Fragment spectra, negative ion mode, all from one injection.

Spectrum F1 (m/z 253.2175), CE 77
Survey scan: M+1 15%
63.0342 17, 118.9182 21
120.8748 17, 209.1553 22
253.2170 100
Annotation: Likely formula C16H30O2 ([M-H]-, ion C16H29O2-). RT = 18.5 min

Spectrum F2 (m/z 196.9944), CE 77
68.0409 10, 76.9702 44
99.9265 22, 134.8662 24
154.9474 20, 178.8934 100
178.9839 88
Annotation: Reads as inorganic or metal-containing ion. The spectrum may be mixed. RT = 18.5 min

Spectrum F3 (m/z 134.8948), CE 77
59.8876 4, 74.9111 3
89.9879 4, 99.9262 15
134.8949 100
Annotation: Reads as inorganic or metal-containing ion. A better scan would help confirm this. RT = 18.5 min

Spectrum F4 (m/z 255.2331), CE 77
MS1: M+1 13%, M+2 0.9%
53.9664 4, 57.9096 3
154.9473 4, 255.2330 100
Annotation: Composition C16H31O2-; not identified further. RT = 18.5 min

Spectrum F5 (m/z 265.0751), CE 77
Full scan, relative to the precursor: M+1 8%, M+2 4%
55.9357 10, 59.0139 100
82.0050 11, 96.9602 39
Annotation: Best ion formula, uncertain: C10H17O6S-. RT = 18.5 min.
Peak assignments: 59.0139 = C2H3O2- | 96.9602 = HO4S- (loss of C10H16O2)

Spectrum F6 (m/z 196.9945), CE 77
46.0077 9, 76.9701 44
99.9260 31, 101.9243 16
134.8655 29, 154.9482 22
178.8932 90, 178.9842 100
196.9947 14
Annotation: Reads as inorganic or metal-containing ion. The spectrum may be mixed. RT = 18.6 min

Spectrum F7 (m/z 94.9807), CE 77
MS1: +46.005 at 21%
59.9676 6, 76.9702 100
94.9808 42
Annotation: Composition CH3O3S-; not identified further. A better scan would help confirm this. RT = 18.5 min.
Chance of each structure for CH4O3S [M-H]-: Methanesulfonic acid, CS(=O)(=O)O: 0.23 | C=S(=O)(O)O: 0.03 | none of these: 0.74
Peak assignments: 76.9702 = CHO2S- (loss of H2O) | 94.9808 = CH3O3S- precursor

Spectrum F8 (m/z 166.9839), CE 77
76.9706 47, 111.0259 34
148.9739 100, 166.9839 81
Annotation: Best ion formula, uncertain: C4H7O3S2-. A better scan would help confirm this. RT = 18.5 min.
Peak assignments: 76.9706 = CHO2S- (loss of C3H6OS) | 148.9739 = C4H5O2S2- (loss of H2O) | 166.9839 = C4H7O3S2- precursor

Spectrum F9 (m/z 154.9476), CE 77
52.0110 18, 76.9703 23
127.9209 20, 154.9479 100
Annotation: Best ion formula, uncertain: C2H3O4S2-. A better scan would help confirm this. The spectrum may be mixed. RT = 18.5 min

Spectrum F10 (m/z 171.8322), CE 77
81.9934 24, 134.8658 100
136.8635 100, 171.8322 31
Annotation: Reads as inorganic or metal-containing ion. A better scan would help confirm this. The spectrum may be mixed. RT = 18.5 min

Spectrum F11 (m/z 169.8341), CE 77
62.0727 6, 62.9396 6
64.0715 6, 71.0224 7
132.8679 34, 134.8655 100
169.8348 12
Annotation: Reads as inorganic or metal-containing ion. RT = 18.5 min

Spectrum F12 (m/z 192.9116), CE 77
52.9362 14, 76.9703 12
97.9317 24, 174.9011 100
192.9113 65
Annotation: Reads as inorganic or metal-containing ion. A better scan would help confirm this. RT = 18.5 min

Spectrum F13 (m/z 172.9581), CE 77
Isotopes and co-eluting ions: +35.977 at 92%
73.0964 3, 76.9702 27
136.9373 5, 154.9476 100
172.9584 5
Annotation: Best ion formula, uncertain: C2H5O5S2-. A better scan would help confirm this. RT = 18.5 min.
Peak assignments: 76.9702 = CHO2S- (loss of CH4O3S) | 136.9373 = C2HO3S2- (loss of 2 H2O) | 154.9476 = C2H3O4S2- (loss of H2O) | 172.9584 = C2H5O5S2- precursor

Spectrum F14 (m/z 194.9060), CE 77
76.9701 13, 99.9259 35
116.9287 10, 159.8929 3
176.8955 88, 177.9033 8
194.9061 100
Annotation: Reads as inorganic or metal-containing ion. RT = 18.5 min

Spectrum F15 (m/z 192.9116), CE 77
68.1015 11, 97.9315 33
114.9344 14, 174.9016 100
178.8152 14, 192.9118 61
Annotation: Reads as inorganic or metal-containing ion. A better scan would help confirm this. RT = 18.5 min

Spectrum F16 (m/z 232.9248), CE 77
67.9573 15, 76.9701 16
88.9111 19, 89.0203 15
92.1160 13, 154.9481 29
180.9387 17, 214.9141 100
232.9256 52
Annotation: Reads as inorganic or metal-containing ion. RT = 18.5 min

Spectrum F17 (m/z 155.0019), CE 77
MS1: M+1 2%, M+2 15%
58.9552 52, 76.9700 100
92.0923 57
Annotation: Best ion formula, uncertain: C3H7O5S-. A better scan would help confirm this. RT = 18.5 min

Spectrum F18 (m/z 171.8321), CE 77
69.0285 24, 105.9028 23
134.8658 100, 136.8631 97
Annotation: Reads as inorganic or metal-containing ion. The spectrum may be mixed. RT = 18.6 min

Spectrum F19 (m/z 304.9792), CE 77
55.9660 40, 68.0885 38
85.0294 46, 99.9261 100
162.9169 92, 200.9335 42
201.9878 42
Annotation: Reads as inorganic or metal-containing ion. A better scan would help confirm this. RT = 18.5 min

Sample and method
Source: Escherichia coli
MS platform: Thermo Orbitrap Exploris 240
Preparation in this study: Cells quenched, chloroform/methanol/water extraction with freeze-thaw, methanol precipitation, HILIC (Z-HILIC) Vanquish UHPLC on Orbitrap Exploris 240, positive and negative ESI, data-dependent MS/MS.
This injection: dose: 4x MIC; strain: clinical isolate; material: bacterial cell pellet; time: 0 h
Project: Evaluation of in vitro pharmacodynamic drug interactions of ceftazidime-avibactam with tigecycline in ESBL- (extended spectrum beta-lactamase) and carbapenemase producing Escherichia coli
